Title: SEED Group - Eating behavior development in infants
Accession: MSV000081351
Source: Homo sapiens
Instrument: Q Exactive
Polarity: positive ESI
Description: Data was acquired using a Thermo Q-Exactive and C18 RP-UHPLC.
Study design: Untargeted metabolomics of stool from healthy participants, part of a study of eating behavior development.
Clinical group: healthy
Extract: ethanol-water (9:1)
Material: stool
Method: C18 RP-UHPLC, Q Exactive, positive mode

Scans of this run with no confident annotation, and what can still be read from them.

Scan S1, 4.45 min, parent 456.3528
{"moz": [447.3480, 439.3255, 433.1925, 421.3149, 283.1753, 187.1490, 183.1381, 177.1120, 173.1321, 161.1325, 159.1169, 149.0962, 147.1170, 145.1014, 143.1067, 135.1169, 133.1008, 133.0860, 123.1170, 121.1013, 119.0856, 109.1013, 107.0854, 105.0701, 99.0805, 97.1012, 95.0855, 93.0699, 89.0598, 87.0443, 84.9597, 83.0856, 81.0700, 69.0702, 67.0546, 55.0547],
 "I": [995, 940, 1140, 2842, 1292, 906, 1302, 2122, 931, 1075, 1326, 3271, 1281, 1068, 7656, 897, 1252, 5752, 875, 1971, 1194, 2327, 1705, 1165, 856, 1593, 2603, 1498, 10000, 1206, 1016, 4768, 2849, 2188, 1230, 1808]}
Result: Likely formula C22H46O8 ([M+NH4]+, ion C22H50NO8+). A better scan would help confirm this. (p = 0.93).
Peak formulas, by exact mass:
- 439.3255 C22H47O8+ (NH3 lost)
- 421.3149 C22H45O7+ (H2O + NH3 lost)
- 283.1753 C12H27O7+ (C10H23NO lost)
- 187.1490 C14H19+
- 183.1381 C11H19O2+
- 177.1120 C8H17O4+
- 173.1321 C13H17+
- 161.1325 C12H17+
- 159.1169 C12H15+
- 149.0962 C10H13O+
- 147.1170 C11H15+
- 145.1014 C11H13+
- 143.1067 C8H15O2+
- 135.1169 C10H15+
- 123.1170 C9H15+
- 119.0856 C9H11+
- 109.1013 C8H13+
- 107.0854 C8H11+
- 105.0701 C8H9+
- 99.0805 C6H11O+
- 97.1012 C7H13+
- 95.0855 C7H11+
- 93.0699 C7H9+
- 89.0598 C4H9O2+
- 87.0443 C4H7O2+
- 83.0856 C6H11+
- 81.0700 C6H9+
- 69.0702 C5H9+
- 67.0546 C5H7+
- 55.0547 C4H7+
Candidates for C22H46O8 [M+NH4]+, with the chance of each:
- CCCCCCCCC(O)COCCOCCOCCOCCOCCOCCO (0.30)
- none of these (0.70)

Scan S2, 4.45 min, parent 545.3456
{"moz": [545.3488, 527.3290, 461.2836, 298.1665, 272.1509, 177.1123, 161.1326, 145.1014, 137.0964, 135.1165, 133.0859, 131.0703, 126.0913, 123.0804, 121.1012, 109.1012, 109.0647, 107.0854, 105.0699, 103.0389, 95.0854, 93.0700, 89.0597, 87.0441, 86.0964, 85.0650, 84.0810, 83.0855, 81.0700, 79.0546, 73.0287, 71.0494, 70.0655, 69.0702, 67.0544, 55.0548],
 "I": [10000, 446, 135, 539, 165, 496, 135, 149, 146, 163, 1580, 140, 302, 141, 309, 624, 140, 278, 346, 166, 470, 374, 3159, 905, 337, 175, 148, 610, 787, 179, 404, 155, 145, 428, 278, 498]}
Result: Fragments with one fitting formula: 135.1165 C10H15+, 109.1012 C8H13+, 107.0854 C8H11+, 105.0699 C8H9+, 103.0389 C4H7O3+, 95.0854 C7H11+, 93.0700 C7H9+, 89.0597 C4H9O2+, 87.0441 C4H7O2+, 86.0964 C5H12N+, 85.0650 C5H9O+, 83.0855 C6H11+, 81.0700 C6H9+, 79.0546 C6H7+, 73.0287 C3H5O2+, 69.0702 C5H9+, 67.0544 C5H7+, 55.0548 C4H7+. Formula: undetermined. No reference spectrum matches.

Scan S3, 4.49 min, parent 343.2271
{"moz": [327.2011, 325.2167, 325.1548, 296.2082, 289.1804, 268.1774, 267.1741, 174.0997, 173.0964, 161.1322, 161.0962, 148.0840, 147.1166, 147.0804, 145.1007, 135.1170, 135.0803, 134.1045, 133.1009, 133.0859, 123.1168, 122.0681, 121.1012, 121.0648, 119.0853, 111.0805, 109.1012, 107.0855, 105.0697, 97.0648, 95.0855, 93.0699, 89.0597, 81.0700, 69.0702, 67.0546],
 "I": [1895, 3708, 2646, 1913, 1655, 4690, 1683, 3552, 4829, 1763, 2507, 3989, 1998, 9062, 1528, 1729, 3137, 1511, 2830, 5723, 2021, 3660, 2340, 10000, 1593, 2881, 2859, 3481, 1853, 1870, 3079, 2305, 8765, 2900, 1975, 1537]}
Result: Likely formula C22H30O3 ([M+H]+, ion C22H31O3+). (p = 0.76).
Peak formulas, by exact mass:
- 325.2167 C22H29O2+ (H2O lost)
- 289.1804 C18H25O3+ (C4H6 lost)
- 267.1741 C19H23O+ (C3H8O2 lost)
- 173.0964 C12H13O+ (C10H18O2 lost)
- 161.1322 C12H17+ (C10H14O3 lost)
- 161.0962 C11H13O+ (C11H18O2 lost)
- 147.1166 C11H15+ (C11H16O3 lost)
- 147.0804 C10H11O+ (C12H20O2 lost)
- 145.1007 C11H13+ (C11H18O3 lost)
- 135.1170 C10H15+
- 135.0803 C9H11O+
- 123.1168 C9H15+
- 121.0648 C8H9O+
- 119.0853 C9H11+
- 111.0805 C7H11O+
- 109.1012 C8H13+
- 107.0855 C8H11+
- 105.0697 C8H9+
- 97.0648 C6H9O+
- 95.0855 C7H11+
- 93.0699 C7H9+
- 81.0700 C6H9+
- 69.0702 C5H9+
- 67.0546 C5H7+

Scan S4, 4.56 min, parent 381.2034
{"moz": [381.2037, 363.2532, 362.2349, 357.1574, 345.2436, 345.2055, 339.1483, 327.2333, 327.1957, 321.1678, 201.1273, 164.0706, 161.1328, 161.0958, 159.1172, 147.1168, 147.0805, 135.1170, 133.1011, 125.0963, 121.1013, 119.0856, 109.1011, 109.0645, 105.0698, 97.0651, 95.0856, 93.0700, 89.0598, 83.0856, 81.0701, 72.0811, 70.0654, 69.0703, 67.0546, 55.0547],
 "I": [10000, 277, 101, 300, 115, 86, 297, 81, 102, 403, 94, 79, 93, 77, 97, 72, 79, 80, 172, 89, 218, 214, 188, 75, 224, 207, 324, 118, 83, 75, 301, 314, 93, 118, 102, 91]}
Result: Fragments with one fitting formula: 161.1328 C12H17+, 159.1172 C12H15+, 147.1168 C11H15+, 135.1170 C10H15+, 125.0963 C8H13O+, 119.0856 C9H11+, 109.1011 C8H13+, 105.0698 C8H9+, 97.0651 C6H9O+, 95.0856 C7H11+, 93.0700 C7H9+, 89.0598 C4H9O2+, 83.0856 C6H11+, 81.0701 C6H9+, 72.0811 C4H10N+, 70.0654 C4H8N+, 69.0703 C5H9+, 67.0546 C5H7+, 55.0547 C4H7+. Formula: undetermined. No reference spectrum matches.

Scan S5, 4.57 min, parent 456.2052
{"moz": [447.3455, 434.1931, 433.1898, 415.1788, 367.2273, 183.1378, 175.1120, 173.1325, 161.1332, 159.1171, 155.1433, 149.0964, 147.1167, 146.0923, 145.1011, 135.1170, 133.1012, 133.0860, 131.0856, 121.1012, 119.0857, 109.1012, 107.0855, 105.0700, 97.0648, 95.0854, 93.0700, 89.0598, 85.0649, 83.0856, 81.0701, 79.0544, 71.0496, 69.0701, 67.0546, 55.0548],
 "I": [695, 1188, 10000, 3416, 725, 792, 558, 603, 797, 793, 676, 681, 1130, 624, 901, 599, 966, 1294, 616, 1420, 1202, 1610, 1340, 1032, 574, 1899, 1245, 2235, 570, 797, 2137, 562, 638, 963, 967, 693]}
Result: Fragments with one fitting formula: 173.1325 C13H17+, 161.1332 C12H17+, 159.1171 C12H15+, 155.1433 C10H19O+, 149.0964 C10H13O+, 147.1167 C11H15+, 146.0923 C5H12N3O2+, 145.1011 C11H13+, 135.1170 C10H15+, 131.0856 C10H11+, 119.0857 C9H11+, 109.1012 C8H13+, 107.0855 C8H11+, 105.0700 C8H9+, 95.0854 C7H11+, 93.0700 C7H9+, 89.0598 C4H9O2+, 85.0649 C5H9O+, 83.0856 C6H11+, 81.0701 C6H9+, 79.0544 C6H7+, 71.0496 C4H7O+, 69.0701 C5H9+, 67.0546 C5H7+, 55.0548 C4H7+. Formula: undetermined. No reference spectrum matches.

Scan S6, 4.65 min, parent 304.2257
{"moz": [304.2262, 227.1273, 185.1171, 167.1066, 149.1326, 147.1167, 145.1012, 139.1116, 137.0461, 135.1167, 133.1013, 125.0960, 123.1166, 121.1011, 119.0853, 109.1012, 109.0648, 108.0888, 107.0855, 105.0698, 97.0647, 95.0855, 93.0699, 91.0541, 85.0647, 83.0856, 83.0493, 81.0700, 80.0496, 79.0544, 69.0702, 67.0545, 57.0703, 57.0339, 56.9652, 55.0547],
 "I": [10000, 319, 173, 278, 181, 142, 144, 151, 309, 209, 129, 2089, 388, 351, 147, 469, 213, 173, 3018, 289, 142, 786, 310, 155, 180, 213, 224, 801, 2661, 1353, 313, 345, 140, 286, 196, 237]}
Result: Fragments with one fitting formula: 149.1326 C11H17+, 135.1167 C10H15+, 123.1166 C9H15+, 109.1012 C8H13+, 107.0855 C8H11+, 105.0698 C8H9+, 95.0855 C7H11+, 93.0699 C7H9+, 91.0541 C7H7+, 83.0856 C6H11+, 83.0493 C5H7O+, 81.0700 C6H9+, 80.0496 C5H6N+, 79.0544 C6H7+, 69.0702 C5H9+, 67.0545 C5H7+, 57.0339 C3H5O+, 55.0547 C4H7+. Tentative formulas, best first: C19H30NO2+ (score 0.44, explains 93%). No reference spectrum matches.

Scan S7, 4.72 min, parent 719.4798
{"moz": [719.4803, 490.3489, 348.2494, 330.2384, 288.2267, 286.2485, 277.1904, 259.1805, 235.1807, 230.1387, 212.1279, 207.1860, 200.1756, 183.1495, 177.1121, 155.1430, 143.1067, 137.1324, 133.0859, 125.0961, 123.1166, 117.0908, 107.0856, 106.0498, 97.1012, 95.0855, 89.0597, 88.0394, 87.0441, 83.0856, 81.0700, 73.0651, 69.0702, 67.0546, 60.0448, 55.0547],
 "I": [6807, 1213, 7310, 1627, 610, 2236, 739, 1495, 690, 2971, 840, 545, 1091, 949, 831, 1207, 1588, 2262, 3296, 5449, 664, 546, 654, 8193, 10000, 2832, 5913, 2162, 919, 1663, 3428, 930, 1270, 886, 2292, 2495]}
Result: Fragments with one fitting formula: 137.1324 C10H17+, 123.1166 C9H15+, 107.0856 C8H11+, 106.0498 C3H8NO3+, 97.1012 C7H13+, 95.0855 C7H11+, 89.0597 C4H9O2+, 88.0394 C3H6NO2+, 87.0441 C4H7O2+, 83.0856 C6H11+, 81.0700 C6H9+, 73.0651 C4H9O+, 69.0702 C5H9+, 67.0546 C5H7+, 60.0448 C2H6NO+, 55.0547 C4H7+. Formula: undetermined. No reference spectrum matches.

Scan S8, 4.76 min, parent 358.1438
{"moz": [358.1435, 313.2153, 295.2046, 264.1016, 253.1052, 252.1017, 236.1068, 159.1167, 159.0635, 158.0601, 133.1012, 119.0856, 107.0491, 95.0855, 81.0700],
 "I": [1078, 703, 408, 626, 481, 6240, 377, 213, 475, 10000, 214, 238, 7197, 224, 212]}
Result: Likely formula C23H19NO3 ([M+H]+, ion C23H20NO3+). (p = 0.83).
Peak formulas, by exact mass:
- 358.1435 C23H20NO3+ precursor
- 264.1016 C17H14NO2+ (C6H6O lost)
- 252.1017 C16H14NO2+ (C7H6O lost)
- 158.0601 C10H8NO+
- 107.0491 C7H7O+
